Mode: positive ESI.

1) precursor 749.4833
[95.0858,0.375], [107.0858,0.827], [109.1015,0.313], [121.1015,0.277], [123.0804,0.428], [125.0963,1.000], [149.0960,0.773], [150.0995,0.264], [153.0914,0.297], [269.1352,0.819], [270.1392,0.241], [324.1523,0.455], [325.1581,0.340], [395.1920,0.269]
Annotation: Ion formula C42H69O11+; adduct and structure open. A better scan would help confirm this. Confidence 0.90. tR 810 s.
Peaks: 95.0858: C7H11+; 107.0858: C8H11+; 109.1015: C8H13+; 121.1015: C9H13+; 123.0804: C8H11O+; 125.0963: C8H13O+; 149.0960: C10H13O+; 153.0914: C9H13O2+; 324.1523: C24H20O+•; 325.1581: C24H21O+; 395.1920: C17H31O10+

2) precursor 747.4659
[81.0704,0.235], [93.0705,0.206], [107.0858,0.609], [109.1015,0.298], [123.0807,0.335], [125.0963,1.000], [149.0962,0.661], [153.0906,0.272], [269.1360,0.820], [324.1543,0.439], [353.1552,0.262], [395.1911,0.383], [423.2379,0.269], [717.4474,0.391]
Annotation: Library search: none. Formula: undetermined. Fragments with one fitting formula: 149.0962 C10H13O+, 125.0963 C8H13O+, 123.0807 C8H11O+, 109.1015 C8H13+, 107.0858 C8H11+, 93.0705 C7H9+, 81.0704 C6H9+. tR 811 s.

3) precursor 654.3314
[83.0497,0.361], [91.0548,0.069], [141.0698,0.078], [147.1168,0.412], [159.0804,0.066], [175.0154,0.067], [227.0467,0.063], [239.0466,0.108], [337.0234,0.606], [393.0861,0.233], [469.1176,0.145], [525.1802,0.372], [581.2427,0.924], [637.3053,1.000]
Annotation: [M+NH4]+ of C33H50O8P2; best candidate, uncertain: CC(C)(C)c1ccc(OP2(=O)OCC3(CO2)COP(=O)(Oc2ccc(C(C)(C)C)cc2C(C)(C)C)OC3)c(C(C)(C)C)c1. Confidence 0.51. tR 813 s.
Peaks: 83.0497: C5H7O+; 91.0548: C7H7+; 141.0698: C11H9+; 147.1168: C11H15+; 159.0804: C11H11O+; 175.0154: C6H8O4P+; 227.0467: C10H12O4P+; 239.0466: C11H12O4P+; 337.0234: C11H15O8P2+; 393.0861: C15H23O8P2+; 469.1176: C21H27O8P2+; 525.1802: C25H35O8P2+; 581.2427: C29H43O8P2+ (C4H11N lost); 637.3053: C33H51O8P2+ (NH3 lost)
Possible structures for C33H50O8P2 [M+NH4]+ (probability): CC(C)(C)c1ccc(OP2(=O)OCC3(CO2)COP(=O)(Oc2ccc(C(C)(C)C)cc2C(C)(C)C)OC3)c(C(C)(C)C)c1: 0.51; something else: 0.49

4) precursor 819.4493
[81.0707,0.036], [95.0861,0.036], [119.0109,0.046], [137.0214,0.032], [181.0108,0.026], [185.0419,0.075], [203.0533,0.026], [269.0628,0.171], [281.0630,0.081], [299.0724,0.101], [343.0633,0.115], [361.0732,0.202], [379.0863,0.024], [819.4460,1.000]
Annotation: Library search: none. Formula: undetermined. Fragments with one fitting formula: 95.0861 C7H11+. tR 818 s.

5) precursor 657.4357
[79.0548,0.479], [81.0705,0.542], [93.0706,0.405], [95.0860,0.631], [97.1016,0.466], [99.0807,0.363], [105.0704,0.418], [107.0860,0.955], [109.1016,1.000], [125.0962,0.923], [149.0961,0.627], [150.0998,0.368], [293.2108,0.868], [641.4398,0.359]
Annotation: Likely formula C39H60O8 ([M+H]+, ion C39H61O8+). Confidence 0.75. tR 820 s.
Peaks: 79.0548: C6H7+; 81.0705: C6H9+; 93.0706: C7H9+; 95.0860: C7H11+; 97.1016: C7H13+; 99.0807: C6H11O+; 105.0704: C8H9+; 107.0860: C8H11+; 109.1016: C8H13+; 125.0962: C8H13O+; 149.0961: C10H13O+; 293.2108: C18H29O3+
Possible structures for C39H60O8 [M+H]+ (probability): C=CC=CCCC1OC2CCC3(C)OC4C(O)CC5(C)OC(CCC=C(C)C(C)=CC=O)C(C)CC5OC4CC3OC2CCC1(C)O: 0.14; C=CC=CCCC1CC(C)(O)CC2OC3CC4OC5CC(C)C(CCC=C(C)C(C)=CC=O)OC5(C)CC(O)C4OC3(C)CCC2O1: 0.10; something else: 0.76

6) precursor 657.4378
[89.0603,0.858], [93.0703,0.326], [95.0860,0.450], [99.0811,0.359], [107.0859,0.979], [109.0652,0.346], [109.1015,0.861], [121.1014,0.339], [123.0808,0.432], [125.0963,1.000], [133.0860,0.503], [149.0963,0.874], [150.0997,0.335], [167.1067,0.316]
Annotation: Tentatively C=CC=CCCC1OC2CCC3(C)OC4C(O)CC5(C)OC(CCC=C(C)C(C)=CC=O)C(C)CC5OC4CC3OC2CCC1(C)O or a related isomer (C39H60O8, [M+H]+). Confidence 0.51. tR 822 s.
Peaks: 93.0703: C7H9+; 95.0860: C7H11+; 99.0811: C6H11O+; 107.0859: C8H11+; 109.0652: C7H9O+; 109.1015: C8H13+; 121.1014: C9H13+; 123.0808: C8H11O+; 125.0963: C8H13O+; 149.0963: C10H13O+; 167.1067: C10H15O2+
Possible structures for C39H60O8 [M+H]+ (probability): C=CC=CCCC1OC2CCC3(C)OC4C(O)CC5(C)OC(CCC=C(C)C(C)=CC=O)C(C)CC5OC4CC3OC2CCC1(C)O: 0.29; C=CC=CCCC1CC(C)(O)CC2OC3CC4OC5CC(C)C(CCC=C(C)C(C)=CC=O)OC5(C)CC(O)C4OC3(C)CCC2O1: 0.09; something else: 0.62

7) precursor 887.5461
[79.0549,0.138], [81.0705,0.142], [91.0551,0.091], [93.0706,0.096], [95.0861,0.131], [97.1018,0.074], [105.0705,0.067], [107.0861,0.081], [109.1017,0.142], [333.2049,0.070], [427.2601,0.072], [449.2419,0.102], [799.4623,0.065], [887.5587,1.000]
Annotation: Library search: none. Formula: undetermined. Fragments with one fitting formula: 109.1017 C8H13+, 107.0861 C8H11+, 105.0705 C8H9+, 97.1018 C7H13+, 95.0861 C7H11+, 81.0705 C6H9+. tR 823 s.

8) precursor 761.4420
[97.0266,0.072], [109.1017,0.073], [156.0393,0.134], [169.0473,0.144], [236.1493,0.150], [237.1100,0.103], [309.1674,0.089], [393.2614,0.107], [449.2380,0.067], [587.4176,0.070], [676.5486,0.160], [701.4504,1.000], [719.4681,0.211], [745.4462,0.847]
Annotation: Ion formula probably C40H66NaO12+. Another ion of the same compound would help confirm this. tR 826 s.

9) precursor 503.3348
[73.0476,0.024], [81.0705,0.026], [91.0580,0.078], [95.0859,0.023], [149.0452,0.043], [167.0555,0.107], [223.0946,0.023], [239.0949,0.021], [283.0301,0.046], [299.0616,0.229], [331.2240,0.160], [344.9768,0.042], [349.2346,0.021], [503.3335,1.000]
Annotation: Reads as siloxane background ion. Confidence 0.95. tR 828 s.

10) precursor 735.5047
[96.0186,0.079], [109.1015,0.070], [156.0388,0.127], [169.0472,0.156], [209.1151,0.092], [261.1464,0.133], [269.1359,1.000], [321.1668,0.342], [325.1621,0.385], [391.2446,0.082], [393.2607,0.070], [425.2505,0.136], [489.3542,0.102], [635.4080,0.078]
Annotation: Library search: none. Formula: undetermined. Fragments with one fitting formula: 109.1015 C8H13+. tR 831 s.

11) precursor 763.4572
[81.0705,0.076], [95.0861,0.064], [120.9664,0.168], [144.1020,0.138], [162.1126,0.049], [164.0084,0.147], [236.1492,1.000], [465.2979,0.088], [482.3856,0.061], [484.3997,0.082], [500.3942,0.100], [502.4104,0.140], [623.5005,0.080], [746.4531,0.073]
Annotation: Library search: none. Formula: undetermined. Fragments with one fitting formula: 144.1020 C7H14NO2+, 95.0861 C7H11+, 81.0705 C6H9+. tR 833 s.

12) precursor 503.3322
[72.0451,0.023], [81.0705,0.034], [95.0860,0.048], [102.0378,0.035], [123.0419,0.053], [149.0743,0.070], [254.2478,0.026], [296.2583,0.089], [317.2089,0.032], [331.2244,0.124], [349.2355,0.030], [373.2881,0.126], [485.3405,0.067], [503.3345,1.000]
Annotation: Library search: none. Formula: undetermined. Fragments with one fitting formula: 95.0860 C7H11+, 81.0705 C6H9+. tR 834 s.

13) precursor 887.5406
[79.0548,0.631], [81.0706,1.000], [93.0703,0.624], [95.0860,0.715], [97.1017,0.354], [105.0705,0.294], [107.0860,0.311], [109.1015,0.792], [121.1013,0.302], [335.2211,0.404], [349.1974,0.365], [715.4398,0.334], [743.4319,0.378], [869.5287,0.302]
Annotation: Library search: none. Formula: undetermined. Fragments with one fitting formula: 121.1013 C9H13+, 109.1015 C8H13+, 107.0860 C8H11+, 105.0705 C8H9+, 97.1017 C7H13+, 95.0860 C7H11+, 93.0703 C7H9+, 79.0548 C6H7+. tR 839 s.

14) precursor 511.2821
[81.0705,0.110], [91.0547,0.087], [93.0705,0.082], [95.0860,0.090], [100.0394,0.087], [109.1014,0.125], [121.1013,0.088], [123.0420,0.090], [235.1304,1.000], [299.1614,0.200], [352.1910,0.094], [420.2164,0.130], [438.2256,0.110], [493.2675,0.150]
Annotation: Likely formula C29H38N2O6 ([M+H]+, ion C29H39N2O6+). tR 840 s.

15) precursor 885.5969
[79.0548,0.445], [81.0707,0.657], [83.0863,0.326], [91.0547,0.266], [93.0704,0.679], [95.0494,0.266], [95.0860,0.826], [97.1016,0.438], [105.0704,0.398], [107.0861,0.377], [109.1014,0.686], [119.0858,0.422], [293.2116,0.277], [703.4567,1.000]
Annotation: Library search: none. Formula: undetermined. Fragments with one fitting formula: 119.0858 C9H11+, 109.1014 C8H13+, 107.0861 C8H11+, 105.0704 C8H9+, 97.1016 C7H13+, 95.0860 C7H11+, 95.0494 C6H7O+, 93.0704 C7H9+, 91.0547 C7H7+, 79.0548 C6H7+. tR 841 s.

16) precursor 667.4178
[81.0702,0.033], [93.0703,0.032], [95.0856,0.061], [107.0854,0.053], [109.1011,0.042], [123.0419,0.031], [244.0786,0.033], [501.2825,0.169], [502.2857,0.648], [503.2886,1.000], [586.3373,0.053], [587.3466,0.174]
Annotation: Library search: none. Formula: undetermined. Fragments with one fitting formula: 107.0854 C8H11+, 95.0856 C7H11+. tR 844 s.

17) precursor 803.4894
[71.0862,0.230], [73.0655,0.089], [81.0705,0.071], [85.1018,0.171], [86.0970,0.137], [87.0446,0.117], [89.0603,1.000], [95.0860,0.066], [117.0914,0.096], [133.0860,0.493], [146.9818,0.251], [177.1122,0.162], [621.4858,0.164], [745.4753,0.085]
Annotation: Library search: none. Formula: undetermined. Fragments with one fitting formula: 133.0860 C6H13O3+, 117.0914 C6H13O2+, 95.0860 C7H11+, 89.0603 C4H9O2+, 87.0446 C4H7O2+, 86.0970 C5H12N+, 85.1018 C6H13+. tR 851 s.

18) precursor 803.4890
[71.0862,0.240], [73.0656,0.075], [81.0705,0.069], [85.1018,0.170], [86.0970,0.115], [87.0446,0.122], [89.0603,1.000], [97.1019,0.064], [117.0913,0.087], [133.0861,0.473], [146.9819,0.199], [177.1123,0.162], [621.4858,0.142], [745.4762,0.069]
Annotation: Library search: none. Formula: undetermined. Fragments with one fitting formula: 133.0861 C6H13O3+, 117.0913 C6H13O2+, 89.0603 C4H9O2+, 87.0446 C4H7O2+, 86.0970 C5H12N+, 85.1018 C6H13+, 81.0705 C6H9+. tR 852 s.

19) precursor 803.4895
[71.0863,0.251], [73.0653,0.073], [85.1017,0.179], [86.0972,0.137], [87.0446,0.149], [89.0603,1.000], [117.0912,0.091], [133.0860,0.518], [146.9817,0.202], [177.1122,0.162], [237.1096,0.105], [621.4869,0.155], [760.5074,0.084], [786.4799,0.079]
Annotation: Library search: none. Formula: undetermined. Fragments with one fitting formula: 133.0860 C6H13O3+, 117.0912 C6H13O2+, 89.0603 C4H9O2+, 87.0446 C4H7O2+, 85.1017 C6H13+, 73.0653 C4H9O+. tR 853 s.

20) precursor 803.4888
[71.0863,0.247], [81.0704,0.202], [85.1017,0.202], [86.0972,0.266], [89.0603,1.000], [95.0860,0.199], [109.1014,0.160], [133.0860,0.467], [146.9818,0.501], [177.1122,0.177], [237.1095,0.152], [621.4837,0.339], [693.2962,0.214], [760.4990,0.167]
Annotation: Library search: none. Formula: undetermined. Fragments with one fitting formula: 133.0860 C6H13O3+, 109.1014 C8H13+, 95.0860 C7H11+, 89.0603 C4H9O2+, 85.1017 C6H13+, 81.0704 C6H9+. tR 855 s.

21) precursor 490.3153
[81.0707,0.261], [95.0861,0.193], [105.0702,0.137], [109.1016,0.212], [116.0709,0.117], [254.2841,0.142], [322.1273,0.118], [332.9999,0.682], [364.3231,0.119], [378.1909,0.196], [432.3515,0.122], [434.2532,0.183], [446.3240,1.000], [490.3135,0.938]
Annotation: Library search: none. Formula: undetermined. Mass differences fit C4H8 to 434.2532. Fragments with one fitting formula: 116.0709 C5H10NO2+, 109.1016 C8H13+, 105.0702 C8H9+, 95.0861 C7H11+. tR 855 s.

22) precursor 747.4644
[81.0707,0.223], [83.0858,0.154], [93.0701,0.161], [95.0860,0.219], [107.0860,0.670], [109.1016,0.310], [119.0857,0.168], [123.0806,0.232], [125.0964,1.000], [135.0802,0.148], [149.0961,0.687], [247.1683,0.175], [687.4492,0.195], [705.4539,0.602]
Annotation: Tentatively Nigericin, COC1CC(CC2CCC(C)C(C(C)C(=O)O)O2)OC2(OC(C)(C3CCC(C)(C4OC(C5OC(O)(CO)C(C)CC5C)CC4C)O3)CC2C)C1C or a related isomer (C40H68O11, [M+Na]+). Another ion of the same compound would help confirm this. Confidence 0.60. tR 856 s.
Peaks: 81.0707: C6H9+; 83.0858: C6H11+; 93.0701: C7H9+; 95.0860: C7H11+; 107.0860: C8H11+; 109.1016: C8H13+; 119.0857: C9H11+; 123.0806: C8H11O+; 125.0964: C8H13O+; 135.0802: C9H11O+; 149.0961: C10H13O+; 687.4492: C40H63O9+ (H5NaO2 lost); 705.4539: C38H66NaO10+ (C2H2O lost)

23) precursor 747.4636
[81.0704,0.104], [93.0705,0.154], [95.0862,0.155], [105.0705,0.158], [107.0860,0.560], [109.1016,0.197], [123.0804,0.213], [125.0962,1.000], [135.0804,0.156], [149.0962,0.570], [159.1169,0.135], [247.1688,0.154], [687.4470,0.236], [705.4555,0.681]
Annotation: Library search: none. Ranked ion formulas (unconfirmed): C37H67N2O13+ 0.22; C35H72O14P+ 0.13. Mass differences fit C2H2O to 705.4555. Fragments with one fitting formula: 159.1169 C12H15+, 149.0962 C10H13O+, 135.0804 C9H11O+, 125.0962 C8H13O+, 123.0804 C8H11O+, 109.1016 C8H13+, 107.0860 C8H11+, 105.0705 C8H9+, 95.0862 C7H11+, 81.0704 C6H9+. tR 859 s.

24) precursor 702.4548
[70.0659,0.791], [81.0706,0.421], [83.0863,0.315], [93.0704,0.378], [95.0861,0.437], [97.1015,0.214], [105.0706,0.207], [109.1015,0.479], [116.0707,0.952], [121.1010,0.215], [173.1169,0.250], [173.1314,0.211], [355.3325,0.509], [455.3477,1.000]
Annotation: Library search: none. Formula: undetermined. Fragments with one fitting formula: 121.1010 C9H13+, 116.0707 C5H10NO2+, 109.1015 C8H13+, 97.1015 C7H13+, 95.0861 C7H11+, 93.0704 C7H9+. tR 864 s.

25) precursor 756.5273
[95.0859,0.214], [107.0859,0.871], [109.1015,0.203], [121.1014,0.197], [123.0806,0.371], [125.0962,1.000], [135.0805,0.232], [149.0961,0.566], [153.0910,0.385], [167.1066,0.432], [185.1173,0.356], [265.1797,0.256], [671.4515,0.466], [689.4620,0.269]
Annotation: Likely formula C41H70O11 ([M+NH4]+, ion C41H74NO11+). Confidence 0.99. tR 865 s.
Peaks: 95.0859: C7H11+; 107.0859: C8H11+; 109.1015: C8H13+; 121.1014: C9H13+; 123.0806: C8H11O+; 125.0962: C8H13O+; 135.0805: C9H11O+; 149.0961: C10H13O+; 153.0910: C9H13O2+; 167.1066: C10H15O2+; 185.1173: C10H17O3+; 265.1797: C16H25O3+; 671.4515: C40H63O8+ (CH11NO3 lost); 689.4620: C40H65O9+ (CH9NO2 lost)
Possible structures for C41H70O11 [M+NH4]+ (probability): COC1CC(CC2CCC(C)C(C(C)C(=O)O)O2)OC2(OC(C)(C3CCC(C)(C4OC(C5OC(CO)(OC)C(C)CC5C)CC4C)O3)CC2C)C1C: 0.08; COCC1(O)OC(C2CC(C)C(C3(C)CCC(C4(C)CC(C)C5(OC(CC6CCC(C)C(C(C)C(=O)O)O6)CC(OC)C5C)O4)O3)O2)C(C)CC1C: 0.04; COC(=O)C(C)C1OC(CC2CC(OC)C(C)C3(O2)OC(C)(C2CCC(C)(C4OC(C5OC(O)(CO)C(C)CC5C)CC4C)O2)CC3C)CCC1C (in silico): 0.04; COC1CC(CC(O)CCC(C)C=C(C)C(=O)O)OC2(OC(C)(C3CCC(C)(C4OC(C5OC(OC)(OC)C(C)CC5C)CC4C)O3)CC2C)C1C: 0.04; something else: 0.80

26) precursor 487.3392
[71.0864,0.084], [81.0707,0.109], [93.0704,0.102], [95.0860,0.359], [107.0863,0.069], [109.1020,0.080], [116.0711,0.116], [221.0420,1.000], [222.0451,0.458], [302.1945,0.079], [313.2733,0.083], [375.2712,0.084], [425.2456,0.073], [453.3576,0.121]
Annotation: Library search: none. Formula: undetermined. Fragments with one fitting formula: 116.0711 C5H10NO2+, 95.0860 C7H11+, 93.0704 C7H9+. tR 875 s.

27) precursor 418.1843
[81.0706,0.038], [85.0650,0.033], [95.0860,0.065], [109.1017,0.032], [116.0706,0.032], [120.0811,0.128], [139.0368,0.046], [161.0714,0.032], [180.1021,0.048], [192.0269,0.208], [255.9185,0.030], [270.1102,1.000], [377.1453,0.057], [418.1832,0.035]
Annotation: Likely formula C20H29NO7 ([M+Na]+, ion C20H29NNaO7+). Confidence 0.88. tR 877 s.
Peaks: 95.0860: C7H11+; 120.0811: C8H10N+; 139.0368: C5H8NaO3+; 180.1021: C10H14NO2+; 192.0269: C7H7NNaO4+; 270.1102: C14H17NNaO3+; 418.1832: C20H29NNaO7+ (precursor)

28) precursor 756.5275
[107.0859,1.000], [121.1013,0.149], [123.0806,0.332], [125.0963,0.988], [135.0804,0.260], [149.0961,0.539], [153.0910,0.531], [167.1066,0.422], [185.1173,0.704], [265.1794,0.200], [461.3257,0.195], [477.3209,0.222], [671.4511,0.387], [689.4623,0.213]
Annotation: Likely formula C41H70O11 ([M+NH4]+, ion C41H74NO11+). Confidence 1.00. tR 893 s.
Peaks: 107.0859: C8H11+; 121.1013: C9H13+; 123.0806: C8H11O+; 125.0963: C8H13O+; 135.0804: C9H11O+; 149.0961: C10H13O+; 153.0910: C9H13O2+; 167.1066: C10H15O2+; 185.1173: C10H17O3+; 265.1794: C16H25O3+; 461.3257: C28H45O5+; 477.3209: C28H45O6+; 671.4511: C40H63O8+ (CH11NO3 lost); 689.4623: C40H65O9+ (CH9NO2 lost)
Possible structures for C41H70O11 [M+NH4]+ (probability): COC1CC(CC2CCC(C)C(C(C)C(=O)O)O2)OC2(OC(C)(C3CCC(C)(C4OC(C5OC(CO)(OC)C(C)CC5C)CC4C)O3)CC2C)C1C: 0.08; COCC1(O)OC(C2CC(C)C(C3(C)CCC(C4(C)CC(C)C5(OC(CC6CCC(C)C(C(C)C(=O)O)O6)CC(OC)C5C)O4)O3)O2)C(C)CC1C: 0.04; COC(=O)C(C)C1OC(CC2CC(OC)C(C)C3(O2)OC(C)(C2CCC(C)(C4OC(C5OC(O)(CO)C(C)CC5C)CC4C)O2)CC3C)CCC1C (in silico): 0.04; COC1CC(CC(O)CCC(C)C=C(C)C(=O)O)OC2(OC(C)(C3CCC(C)(C4OC(C5OC(OC)(OC)C(C)CC5C)CC4C)O3)CC2C)C1C: 0.04; something else: 0.80

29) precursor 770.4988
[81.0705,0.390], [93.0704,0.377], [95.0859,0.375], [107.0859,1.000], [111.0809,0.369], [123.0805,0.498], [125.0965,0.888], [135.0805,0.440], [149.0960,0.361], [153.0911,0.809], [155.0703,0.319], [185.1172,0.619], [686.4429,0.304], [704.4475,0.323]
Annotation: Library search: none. Formula: undetermined. Fragments with one fitting formula: 155.0703 C8H11O3+, 153.0911 C9H13O2+, 149.0960 C10H13O+, 135.0805 C9H11O+, 125.0965 C8H13O+, 123.0805 C8H11O+, 111.0809 C7H11O+, 107.0859 C8H11+, 95.0859 C7H11+, 93.0704 C7H9+, 81.0705 C6H9+. tR 894 s.

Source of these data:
Source: Streptomyces clavuligerus
This injection: strain: ATCC 27064
Project: Streptomyces clavuligerus Lab
MassIVE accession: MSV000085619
